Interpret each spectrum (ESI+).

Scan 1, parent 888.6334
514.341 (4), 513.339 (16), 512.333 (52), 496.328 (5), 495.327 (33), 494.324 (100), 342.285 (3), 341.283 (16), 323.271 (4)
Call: Tentative composition C54H88NaO8+. What was isolated is the M+1 isotope of that ion. Estimated probability 0.60. It comes off at 440 s.

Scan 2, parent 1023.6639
1023.660 (3, C62H91N2O10+ (precursor)), 514.338 (5), 513.335 (35), 512.332 (100), 496.328 (4), 495.324 (24), 494.321 (73), 341.279 (6, C19H37N2O3+)
Call: Tentative composition C62H91N2O10+. Likely class: Steroids and steroid derivatives. Estimated probability 0.90. It comes off at 443 s.

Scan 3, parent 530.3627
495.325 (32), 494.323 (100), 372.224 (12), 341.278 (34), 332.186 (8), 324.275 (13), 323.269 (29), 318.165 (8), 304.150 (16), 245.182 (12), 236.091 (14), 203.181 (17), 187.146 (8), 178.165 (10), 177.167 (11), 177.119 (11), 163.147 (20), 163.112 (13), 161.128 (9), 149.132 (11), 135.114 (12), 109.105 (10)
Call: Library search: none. No formula scored well. Fragments with one fitting formula: 163.112 C11H15O+, 149.132 C11H17+. It comes off at 444 s.

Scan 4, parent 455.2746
455.273 (100, C26H40NaO5+ (precursor)), 296.241 (4), 283.239 (3), 271.167 (3), 240.098 (5, C12H16O5+•), 221.115 (3), 215.176 (3), 206.130 (3, C13H18O2+•), 203.111 (3), 201.162 (4, C15H21+), 191.176 (3), 179.102 (7, C9H16NaO2+), 179.072 (4), 173.130 (4), 167.102 (3, C8H16NaO2+), 165.091 (16, C10H13O2+), 165.045 (3), 137.097 (5), 135.118 (4), 133.098 (4), 107.086 (6, C8H11+), 104.062 (4, C8H8+•)
Call: [M+Na]+ of C26H40O5; best candidate, uncertain: CC(C)c1ccc2c(c1)CCC1C(C)(C(=O)OCCOCCOCCO)CCCC21C. Another ion of the same compound would help confirm this. Estimated probability 0.52. It comes off at 448 s.

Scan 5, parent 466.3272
448.312 (9), 394.302 (3), 360.091 (3), 343.192 (4), 325.193 (4), 313.320 (3), 312.326 (20, C20H42NO+), 296.323 (5), 295.318 (21), 294.314 (100, C20H40N+), 258.188 (4), 219.144 (3), 177.092 (3), 169.041 (4), 155.012 (7), 151.108 (4), 149.096 (3), 137.095 (4, C9H13O+), 133.102 (3), 111.117 (4), 107.088 (4), 84.084 (3)
Call: Tentatively the lipid LPE O-18:1 (C23H48NO6P, [M+H]+). A better scan would help confirm this. Estimated probability 0.55. It comes off at 449 s.

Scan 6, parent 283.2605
150.134 (12), 149.131 (18, C11H17+), 142.132 (7), 136.123 (8), 135.114 (28), 125.095 (8, C8H13O+), 123.115 (8, C9H15+), 121.101 (39, C9H13+), 111.114 (9), 111.080 (17, C7H11O+), 109.101 (11, C8H13+), 107.085 (100, C8H11+), 100.077 (7), 97.105 (19), 97.064 (40, C6H9O+), 95.086 (45), 93.071 (50, C7H9+), 91.054 (21, C7H7+), 85.066 (7), 81.069 (21, C6H9+), 79.053 (14, C6H7+), 77.038 (9, C6H5+)
Call: C18H35O2+; most likely C18H34O2 as [M+H]+. No structure assigned. Estimated probability 0.84. It comes off at 451 s.

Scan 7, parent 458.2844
458.282 (100, C25H41NNaO5+ (precursor)), 442.289 (5), 441.273 (5), 440.274 (12, C25H39NNaO4+), 355.186 (6, C20H28NaO4+), 308.165 (5), 299.143 (5), 289.166 (6, C17H23NO3+•), 272.214 (6, C19H28O+•), 255.120 (14), 253.106 (5, C13H17O5+), 248.127 (8, C14H18NO3+), 247.233 (5), 215.181 (5), 187.116 (5), 185.080 (6, C9H13O4+), 182.084 (6), 165.090 (33, C10H13O2+), 163.073 (5, C8H12NaO2+), 134.106 (7), 109.101 (5, C8H13+), 97.064 (6, C6H9O+)
Call: Tentative composition C25H41NNaO5+. Another ion of the same compound would help confirm this. Estimated probability 0.61. It comes off at 451 s.

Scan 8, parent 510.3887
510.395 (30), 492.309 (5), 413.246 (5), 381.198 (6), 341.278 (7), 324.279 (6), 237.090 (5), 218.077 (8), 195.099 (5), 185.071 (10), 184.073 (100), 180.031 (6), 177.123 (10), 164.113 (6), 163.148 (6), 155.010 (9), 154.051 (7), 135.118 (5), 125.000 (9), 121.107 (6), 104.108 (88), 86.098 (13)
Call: Tentatively the lipid LPC O-18:0 (C26H56NO6P, [M+H]+). It comes off at 452 s.

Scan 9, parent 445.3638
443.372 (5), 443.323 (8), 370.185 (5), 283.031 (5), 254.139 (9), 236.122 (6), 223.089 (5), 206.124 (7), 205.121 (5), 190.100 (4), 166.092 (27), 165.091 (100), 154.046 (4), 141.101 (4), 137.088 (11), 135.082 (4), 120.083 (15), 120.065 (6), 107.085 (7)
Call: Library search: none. No formula scored well. Fragments with one fitting formula: 120.065 C4H10NO3+, 107.085 C8H11+. It comes off at 454 s.

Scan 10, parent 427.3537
207.169 (2), 205.117 (13), 193.122 (3), 190.094 (2), 189.090 (3), 177.090 (3), 173.127 (2), 172.115 (2), 166.091 (16), 165.089 (100, C10H13O2+), 138.105 (2), 138.068 (2), 137.132 (4, C10H17+), 137.094 (7, C9H13O+), 135.078 (3), 121.103 (5), 120.081 (7), 109.102 (3), 95.088 (3)
Call: C29H47O2+; most likely C29H46O2 as [M+H]+. No structure assigned. Likely class: Prenol lipids. Estimated probability 0.72. It comes off at 455 s.
Possible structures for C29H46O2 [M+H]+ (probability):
  CC(C)=CCCC(C)=CCCC(C)CCCC1(C)CCc2c(C)c(O)c(C)c(C)c2O1 (0.44)
  CC(C)=CCCC(C)=CCCC(C)=CCCC(C)CCc1c(C)c(O)c(C)c(C)c1O (0.08)
  not listed (0.48)

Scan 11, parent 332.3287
214.249 (2), 212.236 (7, C14H30N+), 120.089 (6), 119.086 (100, C9H11+), 117.070 (15, C9H9+), 115.054 (3), 104.061 (5), 103.056 (4), 91.055 (17, C7H7+)
Call: Likely dodecyl-[(4-ethylphenyl)methyl]-dimethylazanium, CCCCCCCCCCCC[N+](C)(C)Cc1ccc(CC)cc1 or a close isomer (C23H42N, [M]+). Likely class: Benzene and substituted derivatives. Estimated probability 0.70. It comes off at 456 s.
Possible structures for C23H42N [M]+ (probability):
  dodecyl-[(4-ethylphenyl)methyl]-dimethylazanium, CCCCCCCCCCCC[N+](C)(C)Cc1ccc(CC)cc1 (0.70)
  not listed (0.30)

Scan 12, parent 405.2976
290.154 (2), 205.122 (2), 191.106 (11, C12H15O2+), 177.094 (5), 161.096 (3), 157.103 (3), 152.077 (12), 151.076 (100, C9H11O2+), 151.048 (2), 123.085 (4), 95.085 (5, C7H11+), 81.071 (2), 78.048 (2)
Call: Tentatively 11'-Carboxy-gamma-chromanol, Cc1c(O)cc2c(c1C)OC(C)(CCCC(C)CCCC(C)CCC(=O)O)CC2 or a related isomer (C25H40O4, [M+H]+). A better scan would help confirm this. Estimated probability 0.62. It comes off at 478 s.
Possible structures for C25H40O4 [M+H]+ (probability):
  11'-Carboxy-gamma-chromanol, Cc1c(O)cc2c(c1C)OC(C)(CCCC(C)CCCC(C)CCC(=O)O)CC2 (0.62)
  not listed (0.38)

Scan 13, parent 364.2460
364.244 (6, C21H34NO4+ (precursor)), 346.236 (7, C21H32NO3+), 211.208 (3), 191.179 (2), 164.032 (3), 154.050 (9), 138.052 (4), 137.041 (6), 136.039 (100, C7H6NO2+), 110.059 (10, C6H8NO+), 109.102 (4), 109.049 (3), 108.045 (25, C6H6NO+), 95.085 (4), 92.050 (4)
Call: Likely 2-hydroxy-5-(tetradecanoylamino)benzoic acid, CCCCCCCCCCCCCC(=O)Nc1ccc(O)c(C(=O)O)c1 or a close isomer (C21H33NO4, [M+H]+). Likely class: Benzene and substituted derivatives. Estimated probability 0.76. It comes off at 480 s.
Possible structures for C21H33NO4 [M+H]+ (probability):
  2-hydroxy-5-(tetradecanoylamino)benzoic acid, CCCCCCCCCCCCCC(=O)Nc1ccc(O)c(C(=O)O)c1 (0.76)
  not listed (0.24)

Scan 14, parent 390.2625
372.248 (5), 278.138 (5, C15H20NO4+), 260.126 (7, C15H18NO3+), 250.111 (5), 236.092 (5, C12H14NO4+), 232.097 (9, C13H14NO3+), 222.075 (5, C11H12NO4+), 218.080 (8, C12H12NO3+), 204.065 (10, C11H10NO3+), 180.026 (8), 162.052 (7), 162.020 (7), 154.051 (22), 153.037 (5), 152.033 (57, C7H6NO3+), 137.040 (12), 136.039 (100, C7H6NO2+), 135.116 (7, C10H15+), 134.024 (11, C7H4NO2+), 110.061 (9, C6H8NO+), 109.099 (5, C8H13+), 108.045 (25, C6H6NO+)
Call: C23H36NO4+; most likely C23H35NO4 as [M+H]+. No structure assigned. Likely class: Benzene and substituted derivatives. Estimated probability 0.90. It comes off at 490 s.

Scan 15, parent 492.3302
472.352 (5), 393.227 (5, C22H33O6+), 327.236 (14), 322.337 (5), 255.207 (15), 247.133 (6, C15H19O3+), 225.184 (5, C14H25O2+), 206.050 (5), 193.087 (6), 185.131 (17, C14H17+), 185.077 (7), 179.117 (5), 175.135 (6), 174.137 (10), 173.131 (100, C13H17+), 162.094 (5), 161.133 (6, C12H17+), 149.117 (5, C7H17O3+), 131.068 (5), 123.041 (9), 113.064 (8), 112.084 (5)
Call: Tentative composition C28H46NO6+. Estimated probability 0.66. It comes off at 494 s.
Possible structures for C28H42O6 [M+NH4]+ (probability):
  Ambruticin, CCC1OC(C(C)=CC(C)C=CC2C(C)C2C=CC2OC(CC(=O)O)CC(O)C2O)CC=C1C (0.11)
  CC=C(C)C(=O)OC1CC2C(CCC3CC(OC(C)=O)CCC32C)C2(O)CCC(C(C)=O)C12C (0.06)
  not listed (0.83)

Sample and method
The study covers: Homo sapiens, Bacteria
Mass spectrometer: Orbitrap Fusion
Preparation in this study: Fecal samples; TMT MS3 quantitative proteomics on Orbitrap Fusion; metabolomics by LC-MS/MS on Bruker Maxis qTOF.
Dataset: UC Severity Multiomics MSV000082094
